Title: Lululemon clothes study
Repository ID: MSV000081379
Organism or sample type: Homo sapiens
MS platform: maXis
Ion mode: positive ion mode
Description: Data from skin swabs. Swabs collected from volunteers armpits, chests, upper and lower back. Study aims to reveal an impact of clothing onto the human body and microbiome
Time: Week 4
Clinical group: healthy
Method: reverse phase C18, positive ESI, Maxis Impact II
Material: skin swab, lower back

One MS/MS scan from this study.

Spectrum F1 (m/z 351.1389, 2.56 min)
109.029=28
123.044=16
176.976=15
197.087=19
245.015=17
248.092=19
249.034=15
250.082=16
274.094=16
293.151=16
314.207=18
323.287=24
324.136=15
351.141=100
Best ion formula, uncertain: C16H24NaO7+. This ion alone may not settle the call. Some main peaks are unassigned, so the spectrum may be mixed.
